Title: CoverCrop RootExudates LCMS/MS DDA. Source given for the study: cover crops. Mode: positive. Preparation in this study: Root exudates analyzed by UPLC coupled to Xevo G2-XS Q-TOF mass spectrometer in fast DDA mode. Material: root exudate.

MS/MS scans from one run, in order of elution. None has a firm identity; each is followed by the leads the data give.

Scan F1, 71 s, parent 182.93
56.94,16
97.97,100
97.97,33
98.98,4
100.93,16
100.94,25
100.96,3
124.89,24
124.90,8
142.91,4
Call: Likely inorganic or metal-containing ion. Confidence 0.80.

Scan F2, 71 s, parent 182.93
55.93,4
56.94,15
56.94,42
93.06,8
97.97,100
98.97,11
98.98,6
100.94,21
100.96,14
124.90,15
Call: Likely inorganic or metal-containing ion. Confidence 0.80.

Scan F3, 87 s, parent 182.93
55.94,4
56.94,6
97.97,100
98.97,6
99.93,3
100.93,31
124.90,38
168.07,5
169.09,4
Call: Likely inorganic or metal-containing ion. Confidence 0.80.

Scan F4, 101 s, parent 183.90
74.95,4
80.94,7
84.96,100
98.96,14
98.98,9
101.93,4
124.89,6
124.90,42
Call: Likely inorganic or metal-containing ion. Confidence 0.80.

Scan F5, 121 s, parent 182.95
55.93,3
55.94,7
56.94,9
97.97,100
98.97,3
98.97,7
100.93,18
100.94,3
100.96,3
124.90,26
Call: Likely inorganic or metal-containing ion. Confidence 0.80.

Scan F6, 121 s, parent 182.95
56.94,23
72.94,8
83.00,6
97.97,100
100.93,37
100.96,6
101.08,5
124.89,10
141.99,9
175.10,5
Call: Likely inorganic or metal-containing ion. Confidence 0.80.

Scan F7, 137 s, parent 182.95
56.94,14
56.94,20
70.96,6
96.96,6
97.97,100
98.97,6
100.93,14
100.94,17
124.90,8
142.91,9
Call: Likely inorganic or metal-containing ion. Confidence 0.80.

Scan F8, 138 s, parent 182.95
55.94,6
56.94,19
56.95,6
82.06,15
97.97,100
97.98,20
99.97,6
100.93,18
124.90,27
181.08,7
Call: Likely inorganic or metal-containing ion. Confidence 0.80.

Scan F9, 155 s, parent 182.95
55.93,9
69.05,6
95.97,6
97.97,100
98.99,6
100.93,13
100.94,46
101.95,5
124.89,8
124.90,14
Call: Likely inorganic or metal-containing ion. Confidence 0.80.

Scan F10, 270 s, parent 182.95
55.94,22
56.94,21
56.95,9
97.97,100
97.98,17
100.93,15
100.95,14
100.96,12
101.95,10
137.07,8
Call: Likely inorganic or metal-containing ion. Confidence 0.80.

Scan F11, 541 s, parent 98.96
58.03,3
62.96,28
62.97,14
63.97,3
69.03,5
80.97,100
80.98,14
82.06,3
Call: Likely inorganic or metal-containing ion. Confidence 0.80.

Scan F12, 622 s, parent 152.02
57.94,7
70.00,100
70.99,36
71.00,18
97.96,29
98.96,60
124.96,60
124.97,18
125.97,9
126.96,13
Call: Likely inorganic or metal-containing ion. Confidence 0.80.

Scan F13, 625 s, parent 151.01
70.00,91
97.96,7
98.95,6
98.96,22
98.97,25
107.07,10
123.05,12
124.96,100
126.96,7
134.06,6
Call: Likely inorganic or metal-containing ion. A better scan would help confirm this. Confidence 0.69.

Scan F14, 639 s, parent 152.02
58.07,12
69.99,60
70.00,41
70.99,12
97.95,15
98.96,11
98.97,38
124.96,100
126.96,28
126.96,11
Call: Likely inorganic or metal-containing ion. Confidence 0.80.

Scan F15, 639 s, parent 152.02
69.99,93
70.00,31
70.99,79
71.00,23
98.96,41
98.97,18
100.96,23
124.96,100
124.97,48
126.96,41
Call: Likely inorganic or metal-containing ion. Confidence 0.80.

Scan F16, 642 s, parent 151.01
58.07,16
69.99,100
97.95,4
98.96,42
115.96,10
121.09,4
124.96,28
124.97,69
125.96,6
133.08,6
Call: Likely inorganic or metal-containing ion. Confidence 0.80.

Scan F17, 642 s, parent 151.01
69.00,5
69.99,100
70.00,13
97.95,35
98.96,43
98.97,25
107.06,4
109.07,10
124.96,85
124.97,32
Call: Likely inorganic or metal-containing ion. Confidence 0.80.

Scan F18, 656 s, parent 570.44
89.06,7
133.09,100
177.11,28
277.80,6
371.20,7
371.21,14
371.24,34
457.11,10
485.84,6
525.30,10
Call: Ion formula probably C32H60NO7+. Confidence 0.55.

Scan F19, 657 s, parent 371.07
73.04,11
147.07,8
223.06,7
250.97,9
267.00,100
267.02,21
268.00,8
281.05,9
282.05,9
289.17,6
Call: Likely siloxane background ion. Confidence 0.95.

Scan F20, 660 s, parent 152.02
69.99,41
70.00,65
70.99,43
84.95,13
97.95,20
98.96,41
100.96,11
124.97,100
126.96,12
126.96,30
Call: Likely inorganic or metal-containing ion. Confidence 0.80.

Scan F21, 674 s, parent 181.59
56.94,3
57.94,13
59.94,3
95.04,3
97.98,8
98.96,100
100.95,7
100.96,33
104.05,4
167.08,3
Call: Likely inorganic or metal-containing ion. Confidence 0.80.

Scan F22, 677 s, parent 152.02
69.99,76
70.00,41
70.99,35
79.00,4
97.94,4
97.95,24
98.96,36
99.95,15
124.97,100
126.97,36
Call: Likely inorganic or metal-containing ion. Confidence 0.80.

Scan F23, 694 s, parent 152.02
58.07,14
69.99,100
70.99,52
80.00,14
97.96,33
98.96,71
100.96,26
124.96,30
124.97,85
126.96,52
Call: Likely inorganic or metal-containing ion. Confidence 0.80.

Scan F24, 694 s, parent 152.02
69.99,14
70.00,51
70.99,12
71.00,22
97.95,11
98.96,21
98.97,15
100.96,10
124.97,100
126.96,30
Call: Likely inorganic or metal-containing ion. A better scan would help confirm this. Confidence 0.78.

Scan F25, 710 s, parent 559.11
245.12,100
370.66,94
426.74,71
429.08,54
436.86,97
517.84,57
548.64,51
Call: Likely inorganic or metal-containing ion. Confidence 0.65.

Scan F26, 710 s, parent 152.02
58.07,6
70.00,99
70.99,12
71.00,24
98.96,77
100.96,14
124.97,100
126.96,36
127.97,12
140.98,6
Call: Likely inorganic or metal-containing ion. Confidence 0.80.

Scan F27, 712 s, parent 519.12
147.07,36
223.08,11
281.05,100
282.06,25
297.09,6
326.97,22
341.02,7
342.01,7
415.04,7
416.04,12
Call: Likely siloxane background ion. Confidence 0.95.

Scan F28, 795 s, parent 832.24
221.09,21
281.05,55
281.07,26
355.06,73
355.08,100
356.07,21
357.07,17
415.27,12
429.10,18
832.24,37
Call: Likely siloxane background ion. A better scan would help confirm this. Confidence 0.93.

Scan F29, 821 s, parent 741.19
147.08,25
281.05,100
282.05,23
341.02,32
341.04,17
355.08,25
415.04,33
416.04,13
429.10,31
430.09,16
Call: Likely siloxane background ion. A better scan would help confirm this. Confidence 0.93.

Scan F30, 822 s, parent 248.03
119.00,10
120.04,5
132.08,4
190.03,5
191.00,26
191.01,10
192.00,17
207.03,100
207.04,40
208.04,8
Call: Likely siloxane background ion. Confidence 0.95.
